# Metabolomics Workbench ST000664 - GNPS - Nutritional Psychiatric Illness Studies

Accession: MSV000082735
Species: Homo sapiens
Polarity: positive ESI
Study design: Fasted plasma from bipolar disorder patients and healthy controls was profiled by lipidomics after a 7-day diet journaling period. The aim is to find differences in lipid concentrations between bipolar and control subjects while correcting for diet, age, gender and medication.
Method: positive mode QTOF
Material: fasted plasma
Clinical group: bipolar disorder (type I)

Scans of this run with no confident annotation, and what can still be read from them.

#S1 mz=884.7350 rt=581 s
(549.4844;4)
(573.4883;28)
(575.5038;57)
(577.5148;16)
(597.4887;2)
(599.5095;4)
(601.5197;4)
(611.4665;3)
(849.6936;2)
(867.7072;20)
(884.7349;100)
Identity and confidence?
Best ion formula, uncertain: C55H98NO7+.
Assigned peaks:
  573.4883 C37H65O4+
  575.5038 C37H67O4+
  601.5197 C39H69O4+
  611.4665 C39H63O5+
  867.7072 C55H95O7+ (loss of NH3)
  884.7349 precursor

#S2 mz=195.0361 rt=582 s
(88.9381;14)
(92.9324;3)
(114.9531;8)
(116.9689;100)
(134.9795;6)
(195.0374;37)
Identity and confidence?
Likely inorganic or metal-containing ion. Estimated probability 0.80.

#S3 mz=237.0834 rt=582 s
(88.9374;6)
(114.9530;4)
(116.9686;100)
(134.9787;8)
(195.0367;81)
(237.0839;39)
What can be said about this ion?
Reads as calcium adduct ion (CaC8H21O3S+). Estimated probability 0.93.

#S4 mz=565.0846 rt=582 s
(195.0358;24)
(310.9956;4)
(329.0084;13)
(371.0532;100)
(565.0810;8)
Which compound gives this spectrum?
Ranked ion formulas (unconfirmed): C27H22N2O8PS+, score 0.09. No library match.

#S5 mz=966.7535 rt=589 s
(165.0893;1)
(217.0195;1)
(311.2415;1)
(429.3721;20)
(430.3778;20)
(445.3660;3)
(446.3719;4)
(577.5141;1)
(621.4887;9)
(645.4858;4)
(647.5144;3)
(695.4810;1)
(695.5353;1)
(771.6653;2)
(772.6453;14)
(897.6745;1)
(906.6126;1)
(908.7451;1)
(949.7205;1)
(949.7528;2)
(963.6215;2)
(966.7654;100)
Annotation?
Best ion formula, uncertain: C63H100NO6+. This scan alone may not settle the call. Estimated probability 0.79.
Assigned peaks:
  429.3721 C29H49O2+
  621.4887 C41H65O4+
  645.4858 C43H65O4+
  647.5144 C39H69NO6+•
  771.6653 C53H87O3+ (loss of C10H13NO3)
  949.7528 C63H99NO5+•
  966.7654 precursor

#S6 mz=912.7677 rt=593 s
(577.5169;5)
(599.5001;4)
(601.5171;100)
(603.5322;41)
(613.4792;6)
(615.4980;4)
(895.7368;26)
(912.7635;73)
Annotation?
Best ion formula, uncertain: C57H102NO7+.
Assigned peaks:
  601.5171 C39H69O4+
  895.7368 C57H99O7+ (loss of NH3)
  912.7635 precursor

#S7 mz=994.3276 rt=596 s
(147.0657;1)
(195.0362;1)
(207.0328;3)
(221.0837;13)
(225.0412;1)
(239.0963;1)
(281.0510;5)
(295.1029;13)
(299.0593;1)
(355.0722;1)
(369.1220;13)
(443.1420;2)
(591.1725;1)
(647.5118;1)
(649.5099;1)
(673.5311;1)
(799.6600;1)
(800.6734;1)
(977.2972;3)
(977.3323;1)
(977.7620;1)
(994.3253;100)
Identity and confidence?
Likely siloxane background ion. Estimated probability 0.95.

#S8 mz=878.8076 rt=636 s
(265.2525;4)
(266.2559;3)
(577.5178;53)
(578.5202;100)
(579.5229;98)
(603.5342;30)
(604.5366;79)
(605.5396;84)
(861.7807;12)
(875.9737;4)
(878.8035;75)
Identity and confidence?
Best ion formula, uncertain: C55H106NO6+. What was isolated is the M+2 isotope of that ion. Estimated probability 0.79.

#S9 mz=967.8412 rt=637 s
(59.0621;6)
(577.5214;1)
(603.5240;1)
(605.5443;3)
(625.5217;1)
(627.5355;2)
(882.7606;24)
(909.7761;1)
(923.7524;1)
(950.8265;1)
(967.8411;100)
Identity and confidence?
Best ion formula, uncertain: C61H111N2O6+. This ion alone may not settle the call.

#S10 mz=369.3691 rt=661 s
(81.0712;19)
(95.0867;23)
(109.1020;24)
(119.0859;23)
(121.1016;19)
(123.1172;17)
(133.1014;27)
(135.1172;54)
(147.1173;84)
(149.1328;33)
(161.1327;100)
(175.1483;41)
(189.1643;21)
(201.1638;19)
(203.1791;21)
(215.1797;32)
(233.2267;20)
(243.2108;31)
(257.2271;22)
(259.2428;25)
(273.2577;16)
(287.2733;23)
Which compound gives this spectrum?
Low-mass fragments fit 161.1327 C12H17+, 149.1328 C11H17+, 147.1173 C11H15+, 135.1172 C10H15+, 133.1014 C10H13+, 123.1172 C9H15+, 121.1016 C9H13+, 119.0859 C9H11+, 109.1020 C8H13+, 95.0867 C7H11+. No formula scored well. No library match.

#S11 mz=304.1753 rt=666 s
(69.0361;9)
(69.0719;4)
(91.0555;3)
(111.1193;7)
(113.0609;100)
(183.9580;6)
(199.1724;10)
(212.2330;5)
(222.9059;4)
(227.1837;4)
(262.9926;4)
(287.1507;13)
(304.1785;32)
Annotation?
Best ion formula, uncertain: C14H26NO6+. The call may need more than this one scan. Estimated probability 0.80.
Assigned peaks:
  113.0609 C6H9O2+ (loss of C8H17NO4)
  287.1507 C14H23O6+ (loss of NH3)
  304.1785 precursor

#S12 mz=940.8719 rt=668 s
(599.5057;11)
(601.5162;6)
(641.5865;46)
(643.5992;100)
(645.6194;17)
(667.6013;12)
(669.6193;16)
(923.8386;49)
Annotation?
Best ion formula, uncertain: C61H114NO5+.

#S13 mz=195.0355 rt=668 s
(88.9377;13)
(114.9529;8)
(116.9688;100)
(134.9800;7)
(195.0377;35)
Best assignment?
Likely inorganic or metal-containing ion. Estimated probability 0.80.

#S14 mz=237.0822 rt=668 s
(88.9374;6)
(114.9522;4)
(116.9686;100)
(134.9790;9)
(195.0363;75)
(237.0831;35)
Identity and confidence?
Reads as calcium adduct ion (CaC8H21O3S+). Estimated probability 0.93.

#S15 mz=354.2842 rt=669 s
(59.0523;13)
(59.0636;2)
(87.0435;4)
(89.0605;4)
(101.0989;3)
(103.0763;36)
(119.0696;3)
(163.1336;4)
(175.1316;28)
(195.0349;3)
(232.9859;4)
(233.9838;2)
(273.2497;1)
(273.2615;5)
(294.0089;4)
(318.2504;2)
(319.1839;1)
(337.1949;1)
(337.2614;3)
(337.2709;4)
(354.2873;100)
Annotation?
Low-mass fragments fit 163.1336 C8H19O3+, 119.0696 C5H11O3+, 103.0763 C5H11O2+, 89.0605 C4H9O2+, 87.0435 C4H7O2+. No formula scored well. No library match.

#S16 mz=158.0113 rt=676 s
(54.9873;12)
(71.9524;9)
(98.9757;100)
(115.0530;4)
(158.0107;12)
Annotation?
Likely inorganic or metal-containing ion. Estimated probability 0.80.

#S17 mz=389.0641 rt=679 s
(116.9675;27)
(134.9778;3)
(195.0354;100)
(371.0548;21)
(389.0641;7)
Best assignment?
The ion at 195.0354 would be the monomer if this is a proton-bound dimer. Precursor loses H2O to 371.0548. No formula scored well. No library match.

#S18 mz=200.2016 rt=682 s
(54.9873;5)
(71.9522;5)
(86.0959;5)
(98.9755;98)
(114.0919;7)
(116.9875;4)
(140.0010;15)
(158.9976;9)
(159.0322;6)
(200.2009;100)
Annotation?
Best ion formula, uncertain: C12H26NO+. The call may need more than this one scan. Much of the strong signal is not assigned to this ion.

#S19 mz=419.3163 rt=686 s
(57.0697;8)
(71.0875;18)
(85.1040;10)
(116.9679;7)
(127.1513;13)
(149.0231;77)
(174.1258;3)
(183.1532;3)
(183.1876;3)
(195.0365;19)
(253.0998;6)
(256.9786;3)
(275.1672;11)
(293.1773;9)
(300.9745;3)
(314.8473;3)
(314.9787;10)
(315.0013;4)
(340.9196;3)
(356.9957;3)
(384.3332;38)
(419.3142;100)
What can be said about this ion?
Ion C26H43O4+, likely [M+H]+ of C26H42O4; structure open.

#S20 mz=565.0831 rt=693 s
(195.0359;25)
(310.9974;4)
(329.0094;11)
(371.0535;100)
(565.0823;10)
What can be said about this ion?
Ranked ion formulas (unconfirmed): C16H27N2O16P2+, score 0.52. Top candidate: [M+H]+ of C16H26N2O16P2. Under C16H27N2O16P2+: peaks explained: 371.0535 C15H16O9P+, 329.0094 C7H9N2O13+. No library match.

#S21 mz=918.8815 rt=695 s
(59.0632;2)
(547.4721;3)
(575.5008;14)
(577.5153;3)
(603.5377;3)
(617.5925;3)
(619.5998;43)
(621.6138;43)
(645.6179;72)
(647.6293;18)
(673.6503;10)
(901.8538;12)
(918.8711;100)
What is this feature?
Precursor loses NH3 to 901.8538. No formula scored well. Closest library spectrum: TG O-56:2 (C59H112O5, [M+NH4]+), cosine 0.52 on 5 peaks; too weak to name it.

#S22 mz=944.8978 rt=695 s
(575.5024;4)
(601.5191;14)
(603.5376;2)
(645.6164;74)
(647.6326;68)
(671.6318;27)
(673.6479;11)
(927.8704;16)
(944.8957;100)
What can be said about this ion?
Precursor loses NH3 to 927.8704. No formula scored well. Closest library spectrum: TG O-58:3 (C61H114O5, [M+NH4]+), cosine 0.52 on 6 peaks; too weak to name it. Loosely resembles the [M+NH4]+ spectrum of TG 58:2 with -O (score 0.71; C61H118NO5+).
